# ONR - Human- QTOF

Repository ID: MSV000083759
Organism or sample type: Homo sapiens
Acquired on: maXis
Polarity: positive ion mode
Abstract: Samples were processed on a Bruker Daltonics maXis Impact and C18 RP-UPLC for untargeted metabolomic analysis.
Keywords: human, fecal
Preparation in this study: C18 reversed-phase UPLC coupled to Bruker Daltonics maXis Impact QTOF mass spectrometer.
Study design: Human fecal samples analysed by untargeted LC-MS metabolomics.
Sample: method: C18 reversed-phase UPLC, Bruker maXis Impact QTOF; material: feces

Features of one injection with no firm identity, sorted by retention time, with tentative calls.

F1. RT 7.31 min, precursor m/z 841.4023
131.0733 | 19
133.0892 | 26
197.1369 | 19
279.2172 | 130 <C14H31O5+>
280.2207 | 31
339.2397 | 80 <C16H35O7+>
340.2426 | 34
399.2644 | 28
481.2651 | 22
541.2928 | 28
601.3098 | 42
659.4200 | 66
659.9223 | 45
660.4196 | 22
661.3329 | 80 <C37H50NaO9+ (C6H12O6 lost)>
662.3318 | 23
721.3564 | 122
722.3613 | 46
779.4020 | 30 <C42H60NaO12+ (CH2O3 lost)>
781.3778 | 308
782.3811 | 141
783.3883 | 33
837.5180 | 98
838.0191 | 171
838.5225 | 102
839.0214 | 31
839.4469 | 143
841.4013 | 1000 <C43H62NaO15+ precursor>
Result: Ion formula probably C43H62NaO15+. Confidence 0.60.

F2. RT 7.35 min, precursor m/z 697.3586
89.0614 | 42
133.0892 | 79
147.1201 | 33
173.1367 | 43
177.1174 | 44
199.1545 | 37
247.2104 | 30
255.2183 | 98
315.2397 | 34
397.2452 | 76
407.2165 | 34
451.2416 | 37 <C26H36NaO5+>
457.2682 | 135
458.2714 | 41
517.2902 | 184 <C31H42NaO5+ (C6H12O6 lost)>
518.2931 | 48
575.3326 | 40
577.3130 | 294
578.3195 | 97
580.6868 | 65
581.0217 | 54
581.3557 | 36
635.3567 | 84 <C36H52NaO8+ (CH2O3 lost)>
637.3358 | 515
638.3410 | 193
639.3407 | 45
695.3810 | 214
697.3588 | 1000 <C37H54NaO11+ precursor>
Result: Ion formula probably C37H54NaO11+. Confidence 0.54.

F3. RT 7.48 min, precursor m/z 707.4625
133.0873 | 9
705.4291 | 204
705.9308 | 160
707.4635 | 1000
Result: Ion formula probably C35H68N2O10P+. This ion alone may not settle the call.

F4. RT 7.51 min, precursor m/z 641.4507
89.0603 | 37
133.0866 | 54 <C6H13O3+>
227.2020 | 1000 <C14H27O2+>
228.2053 | 162
639.3860 | 260
639.8875 | 176
Result: [M+H]+ of C32H64O12; probably CCCCCCCCCCCC(=O)OCCOCCOCCOCCOCCOCCOCCOCCOCCOCCO or a near isomer. Confidence 0.76.
Structure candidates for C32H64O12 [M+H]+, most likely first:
- CCCCCCCCCCCC(=O)OCCOCCOCCOCCOCCOCCOCCOCCOCCOCCO (0.76)
- none of these (0.24)

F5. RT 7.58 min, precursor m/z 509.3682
227.2007 | 1000 <C14H27O2+>
228.2039 | 166
507.3042 | 222
507.8046 | 115
Result: Tentatively CCCCCCCCCCCC(=O)OCCOCCOCCOCCOCCOCCOCCO or a related isomer (C26H52O9, [M+H]+). Class: Fatty Acyls. Confidence 0.56.
Structure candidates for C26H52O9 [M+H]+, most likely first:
- CCCCCCCCCCCC(=O)OCCOCCOCCOCCOCCOCCOCCO (0.56)
- none of these (0.44)

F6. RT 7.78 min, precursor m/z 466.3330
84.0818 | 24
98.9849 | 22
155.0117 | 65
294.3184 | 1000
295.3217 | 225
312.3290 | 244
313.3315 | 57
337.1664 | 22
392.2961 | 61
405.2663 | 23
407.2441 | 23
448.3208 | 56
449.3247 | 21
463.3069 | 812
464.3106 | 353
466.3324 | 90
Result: Likely formula C23H48NO6P ([M+H]+, ion C23H49NO6P+).

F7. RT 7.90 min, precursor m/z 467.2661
79.0547 | 75 <C6H7+>
89.0607 | 49 <C4H9O2+>
93.0700 | 142 <C7H9+>
95.0855 | 58 <C7H11+>
107.0861 | 196 <C8H11+>
109.1014 | 101 <C8H13+>
121.1021 | 305 <C9H13+>
123.1158 | 69
135.1176 | 218 <C10H15+>
149.1342 | 210 <C11H17+>
163.1480 | 80 <C12H19+>
165.0935 | 107
166.0947 | 52
177.1644 | 92 <C13H21+>
205.1969 | 872 <C15H25+>
206.1997 | 158
287.2029 | 57
294.3183 | 132
295.3216 | 57
345.2449 | 134 <C22H33O3+ (CH7NaO5 lost)>
347.2234 | 352 <C21H31O4+ (C2H9NaO4 lost)>
348.2250 | 86
405.2635 | 219 <C22H38NaO5+ (CH2O3 lost)>
407.2444 | 1000
408.2480 | 210
464.3110 | 183
465.2888 | 159
467.2649 | 855 <C23H40NaO8+ precursor>
Result: Likely formula C23H40O8 ([M+Na]+, ion C23H40NaO8+). Confidence 0.73.

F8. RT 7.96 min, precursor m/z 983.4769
481.3333 | 8
623.3546 | 11
683.3694 | 19
743.3933 | 25
744.3961 | 10
801.4309 | 10
803.4131 | 36 <C41H64NaO14+ (C6H12O6 lost)>
804.4167 | 15
861.4535 | 20
862.4615 | 10
863.4344 | 73
864.4434 | 31
865.4298 | 11
919.4697 | 9 <C46H72NaO17+ (CH2O2 + H2O lost)>
920.4642 | 12
921.4719 | 51
922.4821 | 23
923.4551 | 175 <C45H72NaO18+ (C2H4O2 lost)>
924.4579 | 79
925.4591 | 35
979.4802 | 28
979.5464 | 10
980.0563 | 9
980.4846 | 29
980.5538 | 15
981.0679 | 11
981.4946 | 217
983.4760 | 1000 <C47H76NaO20+ precursor>
Result: Ion formula probably C47H76NaO20+. A better scan would help confirm this. Confidence 0.78.
